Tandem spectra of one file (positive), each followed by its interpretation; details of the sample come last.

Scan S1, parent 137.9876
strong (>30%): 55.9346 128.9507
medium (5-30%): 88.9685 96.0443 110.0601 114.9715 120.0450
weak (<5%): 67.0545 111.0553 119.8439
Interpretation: Likely inorganic or metal-containing ion. Confidence 0.80. Eluted at 214 s.

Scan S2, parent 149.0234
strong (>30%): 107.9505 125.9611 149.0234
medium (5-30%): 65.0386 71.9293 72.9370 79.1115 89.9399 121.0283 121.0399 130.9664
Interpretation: Likely inorganic or metal-containing ion. Confidence 0.80. Eluted at 215 s.

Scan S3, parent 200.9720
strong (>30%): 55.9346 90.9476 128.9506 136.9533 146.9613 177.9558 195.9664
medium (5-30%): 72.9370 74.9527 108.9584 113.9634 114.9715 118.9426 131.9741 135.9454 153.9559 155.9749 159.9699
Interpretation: Likely inorganic or metal-containing ion. Confidence 0.80. Eluted at 216 s.

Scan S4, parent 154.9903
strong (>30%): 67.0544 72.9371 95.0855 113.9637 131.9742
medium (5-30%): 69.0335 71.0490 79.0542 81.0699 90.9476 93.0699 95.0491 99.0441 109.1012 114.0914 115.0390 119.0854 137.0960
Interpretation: Probably not a sample metabolite as such: iron adduct ion, FeC4H7N2O+. This scan alone may not settle the call. Confidence 0.93. Eluted at 215 s.

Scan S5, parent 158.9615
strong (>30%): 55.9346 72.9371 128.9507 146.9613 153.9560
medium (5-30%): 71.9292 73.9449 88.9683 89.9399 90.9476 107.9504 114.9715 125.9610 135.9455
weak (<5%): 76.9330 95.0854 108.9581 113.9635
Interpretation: Likely inorganic or metal-containing ion. Confidence 0.80. Eluted at 213 s.

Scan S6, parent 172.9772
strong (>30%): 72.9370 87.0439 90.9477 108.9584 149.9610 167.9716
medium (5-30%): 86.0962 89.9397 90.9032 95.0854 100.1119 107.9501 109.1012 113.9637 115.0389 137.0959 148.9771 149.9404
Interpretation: Probably not a sample metabolite as such: iron adduct ion, FeC4H7NO3+. Confidence 0.92. Eluted at 213 s.

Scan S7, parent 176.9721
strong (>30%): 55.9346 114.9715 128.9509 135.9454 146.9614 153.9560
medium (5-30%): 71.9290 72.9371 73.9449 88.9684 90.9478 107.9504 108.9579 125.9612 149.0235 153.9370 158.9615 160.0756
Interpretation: Likely inorganic or metal-containing ion. Confidence 0.80. Eluted at 213 s.

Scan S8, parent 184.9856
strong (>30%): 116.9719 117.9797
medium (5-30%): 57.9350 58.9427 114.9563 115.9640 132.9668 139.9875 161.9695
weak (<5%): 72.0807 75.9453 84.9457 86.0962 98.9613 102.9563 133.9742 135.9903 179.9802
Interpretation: Likely inorganic or metal-containing ion. Confidence 0.80. Eluted at 216 s.

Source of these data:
Organism: Mus musculus
Mass spectrometer: Q Exactive
Material: blood serum
Extract: 70% methanol
Dataset: BAAT knockout mouse metabolome
Keywords: Mouse, bile acid, BAAT
Repository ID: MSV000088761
